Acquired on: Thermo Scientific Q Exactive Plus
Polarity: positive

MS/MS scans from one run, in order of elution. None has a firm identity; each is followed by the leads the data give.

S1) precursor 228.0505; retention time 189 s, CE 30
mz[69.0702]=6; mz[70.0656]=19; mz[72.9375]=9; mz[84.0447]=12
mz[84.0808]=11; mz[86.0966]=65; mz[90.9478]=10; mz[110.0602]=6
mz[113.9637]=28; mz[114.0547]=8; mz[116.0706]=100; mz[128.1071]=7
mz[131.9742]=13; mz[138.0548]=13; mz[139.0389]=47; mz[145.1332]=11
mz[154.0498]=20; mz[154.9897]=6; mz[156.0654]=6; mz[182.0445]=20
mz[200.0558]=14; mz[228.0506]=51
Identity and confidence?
Composition C9H10NO6+; not identified further.

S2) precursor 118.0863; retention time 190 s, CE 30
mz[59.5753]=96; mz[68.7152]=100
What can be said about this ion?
Composition C5H12NO2+; not identified further. A better scan would help confirm this. Much of the strong signal is not assigned to this ion.

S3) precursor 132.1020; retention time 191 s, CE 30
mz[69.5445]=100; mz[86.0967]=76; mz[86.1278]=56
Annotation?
Composition C6H14NO2+; not identified further. A better scan would help confirm this. Much of the strong signal is not assigned to this ion.

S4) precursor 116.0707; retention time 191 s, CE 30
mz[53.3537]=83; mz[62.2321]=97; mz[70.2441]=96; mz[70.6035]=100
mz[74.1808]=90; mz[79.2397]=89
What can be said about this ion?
Best ion formula, uncertain: C5H10NO2+. A better scan would help confirm this. Much of the strong signal is not assigned to this ion.

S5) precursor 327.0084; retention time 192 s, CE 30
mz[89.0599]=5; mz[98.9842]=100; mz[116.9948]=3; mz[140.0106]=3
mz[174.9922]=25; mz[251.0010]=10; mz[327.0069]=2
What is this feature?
Best ion formula, uncertain: C9H19Cl3O4P+. (p = 0.80).
Possible structures for C9H18Cl3O4P [M+H]+ (probability): Tris(2-chloropropyl) phosphate, CC(Cl)COP(=O)(OCC(C)Cl)OCC(C)Cl: 0.19; Tris(1-chloro-2-propyl)phosphate, CC(CCl)OP(=O)(OC(C)CCl)OC(C)CCl: 0.17; bis(1-chloropropan-2-yl) 2-chloropropyl phosphate, CC(Cl)COP(=O)(OC(C)CCl)OC(C)CCl: 0.06; 1-chloropropan-2-yl bis(2-chloropropyl) phosphate, CC(Cl)COP(=O)(OCC(C)Cl)OC(C)CCl: 0.04; Tris(3-chloropropyl) phosphate, O=P(OCCCCl)(OCCCCl)OCCCCl: 0.04; other: 0.50

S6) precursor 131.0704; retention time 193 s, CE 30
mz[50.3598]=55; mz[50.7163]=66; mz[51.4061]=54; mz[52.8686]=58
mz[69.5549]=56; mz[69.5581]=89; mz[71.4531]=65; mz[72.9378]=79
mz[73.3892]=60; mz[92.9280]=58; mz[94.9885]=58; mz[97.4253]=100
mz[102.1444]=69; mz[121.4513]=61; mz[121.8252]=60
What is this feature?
Best ion formula, uncertain: C6H11O3+. Much of the strong signal is not assigned to this ion. The spectrum may be mixed.

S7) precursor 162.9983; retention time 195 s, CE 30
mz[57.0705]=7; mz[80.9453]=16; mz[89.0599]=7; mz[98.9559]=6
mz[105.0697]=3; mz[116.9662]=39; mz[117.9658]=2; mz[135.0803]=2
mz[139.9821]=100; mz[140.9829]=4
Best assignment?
Reads as inorganic or metal-containing ion. (p = 0.80) The spectrum may be mixed.

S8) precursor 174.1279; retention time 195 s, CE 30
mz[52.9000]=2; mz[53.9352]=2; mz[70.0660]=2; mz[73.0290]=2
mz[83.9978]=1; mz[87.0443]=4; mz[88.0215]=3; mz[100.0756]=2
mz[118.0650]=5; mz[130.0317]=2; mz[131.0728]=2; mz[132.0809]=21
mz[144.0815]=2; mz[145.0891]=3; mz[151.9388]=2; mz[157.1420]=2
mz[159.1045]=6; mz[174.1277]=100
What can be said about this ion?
[M+H]+ of C12H15N, probably 2,2,4-Trimethyl-1,2-dihydroquinoline, CC1=CC(C)(C)Nc2ccccc21. Class: Quinolines and derivatives. A better scan would help confirm this. (p = 0.82).
Possible structures for C12H15N [M+H]+ (probability): 2,2,4-Trimethyl-1,2-dihydroquinoline, CC1=CC(C)(C)Nc2ccccc21: 0.82; other: 0.18
Fragment ions: 174.1277 C12H16N+ precursor; 159.1045 C11H13N+•; 145.0891 C10H11N+•; 144.0815 C10H10N+; 132.0809 C9H10N+; 131.0728 C9H9N+•; 118.0650 C8H8N+; 70.0660 C4H8N+

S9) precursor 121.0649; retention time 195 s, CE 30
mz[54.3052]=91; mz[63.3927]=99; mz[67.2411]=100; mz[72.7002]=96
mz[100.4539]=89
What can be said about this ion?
Best ion formula, uncertain: C8H9O+. May be an in-source fragment. Much of the strong signal is not assigned to this ion. The spectrum may be mixed.

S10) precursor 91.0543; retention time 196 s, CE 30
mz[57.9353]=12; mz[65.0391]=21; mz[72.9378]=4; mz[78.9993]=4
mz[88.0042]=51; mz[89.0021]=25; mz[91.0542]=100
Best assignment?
Best ion formula, uncertain: C7H7+. A better scan would help confirm this.

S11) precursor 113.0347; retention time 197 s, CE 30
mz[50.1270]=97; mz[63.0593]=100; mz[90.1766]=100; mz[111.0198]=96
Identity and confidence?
Best ion formula, uncertain: C4H5N2O2+. A better scan would help confirm this. Much of the strong signal is not assigned to this ion. The spectrum may be mixed.

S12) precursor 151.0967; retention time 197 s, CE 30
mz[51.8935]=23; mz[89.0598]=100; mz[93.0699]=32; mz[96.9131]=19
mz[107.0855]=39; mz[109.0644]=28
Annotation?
Tentatively Triethylene glycol, OCCOCCOCCO or a related isomer (C6H14O4, [M+H]+). Much of the strong signal is not assigned to this ion.

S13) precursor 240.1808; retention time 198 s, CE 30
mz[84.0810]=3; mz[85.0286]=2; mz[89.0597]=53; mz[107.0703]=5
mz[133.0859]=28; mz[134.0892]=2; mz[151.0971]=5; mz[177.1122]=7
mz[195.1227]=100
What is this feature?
[M+NH4]+ of C10H22O5, probably 3,6,9,12-Tetraoxatetradecan-1-ol, CCOCCOCCOCCOCCO. (p = 0.73).
Possible structures for C10H22O5 [M+NH4]+ (probability): 3,6,9,12-Tetraoxatetradecan-1-ol, CCOCCOCCOCCOCCO: 0.73; other: 0.27
Fragment ions: 195.1227 C8H19O5+; 177.1122 C8H17O4+; 151.0971 C6H15O4+; 107.0703 C4H11O3+; 89.0597 C4H9O2+

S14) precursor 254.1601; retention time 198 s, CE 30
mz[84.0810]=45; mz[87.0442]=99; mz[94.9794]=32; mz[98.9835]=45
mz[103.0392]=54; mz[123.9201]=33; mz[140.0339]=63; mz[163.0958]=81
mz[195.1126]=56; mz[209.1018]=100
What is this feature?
Composition C10H24NO6+; not identified further. A better scan would help confirm this. (p = 0.92).
Fragment ions: 209.1018 C8H17O6+; 163.0958 C7H15O4+; 103.0392 C4H7O3+; 87.0442 C4H7O2+

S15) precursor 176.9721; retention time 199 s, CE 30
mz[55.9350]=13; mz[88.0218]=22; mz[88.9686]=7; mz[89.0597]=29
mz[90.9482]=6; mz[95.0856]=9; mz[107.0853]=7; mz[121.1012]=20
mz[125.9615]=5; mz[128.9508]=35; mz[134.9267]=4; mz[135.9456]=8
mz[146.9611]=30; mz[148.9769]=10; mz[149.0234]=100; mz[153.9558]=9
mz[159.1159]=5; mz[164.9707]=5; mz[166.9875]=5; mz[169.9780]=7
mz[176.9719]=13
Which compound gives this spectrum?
Reads as inorganic or metal-containing ion. (p = 0.80)

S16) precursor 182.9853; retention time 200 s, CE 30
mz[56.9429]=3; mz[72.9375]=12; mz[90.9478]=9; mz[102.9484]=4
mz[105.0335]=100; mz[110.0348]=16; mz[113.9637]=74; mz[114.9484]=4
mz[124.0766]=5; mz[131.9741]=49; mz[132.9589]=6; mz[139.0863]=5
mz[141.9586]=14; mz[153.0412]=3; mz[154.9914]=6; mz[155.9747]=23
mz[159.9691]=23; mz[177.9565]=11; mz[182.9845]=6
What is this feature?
Reads as inorganic or metal-containing ion. (p = 0.80)

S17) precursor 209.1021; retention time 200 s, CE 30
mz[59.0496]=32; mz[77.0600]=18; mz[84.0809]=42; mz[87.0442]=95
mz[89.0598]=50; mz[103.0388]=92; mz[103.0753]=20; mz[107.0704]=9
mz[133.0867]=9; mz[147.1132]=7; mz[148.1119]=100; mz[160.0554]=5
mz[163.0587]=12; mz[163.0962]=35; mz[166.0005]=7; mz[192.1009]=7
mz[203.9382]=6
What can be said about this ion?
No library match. Formula: undetermined. Precursor loses CH2O2 to 163.0962, C5H8O4 to 77.0600. Low-mass fragments fit 107.0704 C4H11O3+, 103.0753 C5H11O2+, 103.0388 C4H7O3+, 89.0598 C4H9O2+, 87.0442 C4H7O2+, 84.0809 C5H10N+, 77.0600 C3H9O2+, 59.0496 C3H7O+.

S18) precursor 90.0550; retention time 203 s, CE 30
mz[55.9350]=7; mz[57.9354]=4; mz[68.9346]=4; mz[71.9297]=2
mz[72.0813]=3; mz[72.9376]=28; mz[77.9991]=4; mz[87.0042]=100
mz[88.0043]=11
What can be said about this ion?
Composition C3H8NO2+; not identified further. Much of the strong signal is not assigned to this ion.

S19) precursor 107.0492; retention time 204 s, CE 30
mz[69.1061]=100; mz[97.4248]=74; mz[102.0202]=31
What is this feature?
Best ion formula, uncertain: C7H7O+. May be an in-source fragment. Much of the strong signal is not assigned to this ion.

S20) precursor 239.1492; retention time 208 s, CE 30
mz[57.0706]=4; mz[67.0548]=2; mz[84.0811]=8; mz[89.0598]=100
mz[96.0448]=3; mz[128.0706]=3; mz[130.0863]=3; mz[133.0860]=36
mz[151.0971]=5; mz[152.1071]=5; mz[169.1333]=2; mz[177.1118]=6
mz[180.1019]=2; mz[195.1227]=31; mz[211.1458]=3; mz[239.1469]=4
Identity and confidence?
[M+H]+ of C10H22O6, probably pentaethylene glycol, OCCOCCOCCOCCOCCO. Class: Organooxygen compounds. (p = 0.87).
Possible structures for C10H22O6 [M+H]+ (probability): pentaethylene glycol, OCCOCCOCCOCCOCCO: 0.87; other: 0.13
Fragment ions: 239.1469 C10H23O6+ precursor; 195.1227 C8H19O5+; 177.1118 C8H17O4+; 151.0971 C6H15O4+; 133.0860 C6H13O3+; 89.0598 C4H9O2+; 57.0706 C4H9+

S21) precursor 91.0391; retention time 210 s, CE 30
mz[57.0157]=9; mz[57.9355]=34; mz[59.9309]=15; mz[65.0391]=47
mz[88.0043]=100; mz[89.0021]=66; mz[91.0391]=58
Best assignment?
Best ion formula, uncertain: C3H7O3+. The spectrum may be mixed.

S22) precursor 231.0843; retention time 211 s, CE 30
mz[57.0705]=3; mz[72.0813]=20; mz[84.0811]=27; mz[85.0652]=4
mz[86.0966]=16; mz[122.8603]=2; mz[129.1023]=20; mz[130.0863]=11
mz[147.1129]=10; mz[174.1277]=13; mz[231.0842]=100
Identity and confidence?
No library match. Formula: undetermined. Low-mass fragments fit 85.0652 C5H9O+, 84.0811 C5H10N+, 72.0813 C4H10N+, 57.0705 C4H9+.
